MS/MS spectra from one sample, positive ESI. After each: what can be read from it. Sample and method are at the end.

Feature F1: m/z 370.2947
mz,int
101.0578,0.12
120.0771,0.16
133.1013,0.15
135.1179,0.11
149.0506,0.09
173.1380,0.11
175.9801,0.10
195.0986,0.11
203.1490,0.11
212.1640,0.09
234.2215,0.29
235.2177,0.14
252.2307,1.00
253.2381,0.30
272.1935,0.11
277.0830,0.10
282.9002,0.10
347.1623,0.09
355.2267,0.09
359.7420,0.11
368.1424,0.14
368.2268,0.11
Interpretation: Ion formula C21H40NO4+; adduct and structure open. RT 4.5 min.

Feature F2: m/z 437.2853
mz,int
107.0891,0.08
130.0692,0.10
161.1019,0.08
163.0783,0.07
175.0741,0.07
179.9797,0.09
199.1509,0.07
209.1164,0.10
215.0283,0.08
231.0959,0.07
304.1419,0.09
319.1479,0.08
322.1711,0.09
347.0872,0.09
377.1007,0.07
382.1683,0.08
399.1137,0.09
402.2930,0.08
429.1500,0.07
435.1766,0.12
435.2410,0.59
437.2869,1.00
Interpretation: Unknown. RT 3.8 min.

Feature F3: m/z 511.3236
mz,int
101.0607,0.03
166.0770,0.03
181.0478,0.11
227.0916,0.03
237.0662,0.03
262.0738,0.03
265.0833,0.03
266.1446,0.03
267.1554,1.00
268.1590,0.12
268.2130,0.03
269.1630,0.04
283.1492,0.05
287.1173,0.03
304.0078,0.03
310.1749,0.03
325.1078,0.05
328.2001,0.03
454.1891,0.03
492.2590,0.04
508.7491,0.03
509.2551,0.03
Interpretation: Ion formula C26H48NaO8+; adduct and structure open. A better scan would help confirm this. RT 2.8 min.
Peaks:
267.1554 C13H24NaO4+

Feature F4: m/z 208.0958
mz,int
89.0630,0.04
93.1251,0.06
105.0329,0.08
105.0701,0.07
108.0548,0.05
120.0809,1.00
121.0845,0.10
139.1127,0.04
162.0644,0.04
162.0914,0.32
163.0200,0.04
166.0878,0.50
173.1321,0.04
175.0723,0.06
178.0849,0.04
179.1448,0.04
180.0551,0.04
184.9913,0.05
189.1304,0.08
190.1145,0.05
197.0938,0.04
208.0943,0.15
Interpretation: C11H14NO3+; most likely C11H13NO3 as [M+H]+. No structure assigned. A better scan would help confirm this. RT 2.5 min.
Peaks:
105.0329 C7H5O+
105.0701 C8H9+
120.0809 C8H10N+ (C3H4O3 lost)
162.0914 C10H12NO+ (CH2O2 lost)
178.0849 C10H12NO2+ (CH2O lost)
208.0943 precursor
Structure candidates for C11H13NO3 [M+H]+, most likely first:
N-acetylphenylalanine, CC(=O)NC(Cc1ccccc1)C(=O)O 0.32
something else 0.68

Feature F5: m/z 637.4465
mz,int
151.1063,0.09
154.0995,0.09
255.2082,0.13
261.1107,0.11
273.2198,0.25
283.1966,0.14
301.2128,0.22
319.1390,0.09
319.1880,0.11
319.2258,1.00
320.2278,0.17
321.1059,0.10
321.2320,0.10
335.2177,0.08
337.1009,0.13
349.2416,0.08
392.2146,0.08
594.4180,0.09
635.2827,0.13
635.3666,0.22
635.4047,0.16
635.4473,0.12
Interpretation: Ion formula C40H61O6+; adduct and structure open. RT 5.2 min.

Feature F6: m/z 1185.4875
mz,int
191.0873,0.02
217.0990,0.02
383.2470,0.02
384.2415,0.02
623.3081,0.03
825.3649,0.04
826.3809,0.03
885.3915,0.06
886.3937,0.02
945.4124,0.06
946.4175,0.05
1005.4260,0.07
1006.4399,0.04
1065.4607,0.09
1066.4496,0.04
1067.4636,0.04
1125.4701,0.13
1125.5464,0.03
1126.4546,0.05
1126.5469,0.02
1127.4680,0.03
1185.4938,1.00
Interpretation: Losses from the precursor: C6H12O6 to 1005.4260. RT 5.5 min.

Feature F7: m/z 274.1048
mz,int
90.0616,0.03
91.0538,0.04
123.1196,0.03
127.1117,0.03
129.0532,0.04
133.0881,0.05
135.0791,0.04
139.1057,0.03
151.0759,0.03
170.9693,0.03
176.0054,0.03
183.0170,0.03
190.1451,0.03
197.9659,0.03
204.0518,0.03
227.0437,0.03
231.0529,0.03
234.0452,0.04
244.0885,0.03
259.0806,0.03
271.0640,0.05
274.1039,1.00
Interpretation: Ion formula C13H17NNaO4+; adduct and structure open. This ion alone may not settle the call. RT 2.7 min.

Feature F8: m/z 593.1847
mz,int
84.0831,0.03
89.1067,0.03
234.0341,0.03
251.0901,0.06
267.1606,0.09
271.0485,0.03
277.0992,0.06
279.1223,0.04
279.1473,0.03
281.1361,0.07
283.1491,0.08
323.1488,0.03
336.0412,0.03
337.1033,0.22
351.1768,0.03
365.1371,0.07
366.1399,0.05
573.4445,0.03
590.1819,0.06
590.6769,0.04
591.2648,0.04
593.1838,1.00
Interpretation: Ion formula C26H34NaO14+; adduct and structure open. This ion alone may not settle the call. RT 2.5 min.

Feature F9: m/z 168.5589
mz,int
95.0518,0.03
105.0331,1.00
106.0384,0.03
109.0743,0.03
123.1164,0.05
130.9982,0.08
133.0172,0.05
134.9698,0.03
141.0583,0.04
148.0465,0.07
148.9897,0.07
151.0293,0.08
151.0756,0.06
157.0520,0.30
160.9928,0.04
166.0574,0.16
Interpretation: Unknown. RT 4.0 min.

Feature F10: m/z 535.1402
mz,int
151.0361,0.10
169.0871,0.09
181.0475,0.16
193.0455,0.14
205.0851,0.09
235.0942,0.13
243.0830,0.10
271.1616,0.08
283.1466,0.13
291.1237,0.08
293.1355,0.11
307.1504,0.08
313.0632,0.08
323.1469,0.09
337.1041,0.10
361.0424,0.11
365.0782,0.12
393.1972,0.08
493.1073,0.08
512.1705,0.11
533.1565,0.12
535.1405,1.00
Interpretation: Tentative composition C23H28NaO13+. A better scan would help confirm this. RT 2.6 min.

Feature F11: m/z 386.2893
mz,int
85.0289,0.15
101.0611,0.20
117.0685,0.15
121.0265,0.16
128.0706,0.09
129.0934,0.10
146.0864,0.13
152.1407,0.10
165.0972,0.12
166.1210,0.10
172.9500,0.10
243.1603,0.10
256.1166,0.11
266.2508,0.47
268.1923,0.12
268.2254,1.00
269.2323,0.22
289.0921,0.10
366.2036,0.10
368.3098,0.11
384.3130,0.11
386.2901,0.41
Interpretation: Tentative composition C21H40NO5+. RT 4.6 min.

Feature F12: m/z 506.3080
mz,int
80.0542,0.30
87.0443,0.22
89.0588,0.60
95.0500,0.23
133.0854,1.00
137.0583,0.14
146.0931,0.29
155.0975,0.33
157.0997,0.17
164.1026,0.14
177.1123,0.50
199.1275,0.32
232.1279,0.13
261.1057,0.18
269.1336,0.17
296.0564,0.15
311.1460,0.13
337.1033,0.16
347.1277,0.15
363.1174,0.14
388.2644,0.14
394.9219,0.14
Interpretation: Low-mass fragments fit 133.0854 C6H13O3+, 87.0443 C4H7O2+. RT 3.7 min.

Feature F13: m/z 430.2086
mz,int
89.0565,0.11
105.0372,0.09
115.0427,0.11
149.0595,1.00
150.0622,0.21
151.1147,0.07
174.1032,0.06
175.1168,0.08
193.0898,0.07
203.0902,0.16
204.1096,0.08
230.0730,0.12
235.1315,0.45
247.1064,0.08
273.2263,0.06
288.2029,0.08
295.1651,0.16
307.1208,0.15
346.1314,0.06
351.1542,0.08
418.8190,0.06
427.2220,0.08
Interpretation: C20H32NO9+; most likely C20H28O9 as [M+NH4]+. No structure assigned. A better scan would help confirm this. RT 4.1 min.
Peaks:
149.0595 C9H9O2+
203.0902 C9H15O5+
230.0730 C17H10O+•
235.1315 C14H19O3+

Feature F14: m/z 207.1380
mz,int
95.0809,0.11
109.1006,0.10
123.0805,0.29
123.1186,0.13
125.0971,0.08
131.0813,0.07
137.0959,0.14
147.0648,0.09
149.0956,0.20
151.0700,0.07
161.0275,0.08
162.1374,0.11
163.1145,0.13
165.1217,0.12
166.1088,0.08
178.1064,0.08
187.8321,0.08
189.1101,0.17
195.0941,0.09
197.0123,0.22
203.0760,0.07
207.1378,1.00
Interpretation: Ion formula C13H19O2+; adduct and structure open. RT 2.3 min.

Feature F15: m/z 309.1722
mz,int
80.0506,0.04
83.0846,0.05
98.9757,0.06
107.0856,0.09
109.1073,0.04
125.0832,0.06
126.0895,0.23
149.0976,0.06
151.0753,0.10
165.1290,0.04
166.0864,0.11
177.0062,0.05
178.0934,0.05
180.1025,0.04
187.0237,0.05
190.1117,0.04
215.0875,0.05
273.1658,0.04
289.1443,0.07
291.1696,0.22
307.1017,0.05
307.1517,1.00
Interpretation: Low-mass fragments fit 107.0856 C8H11+. RT 3.0 min.

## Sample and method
Organism: Homo sapiens
Instrument: maXis
Material: feces
Title: Danone fermentation study
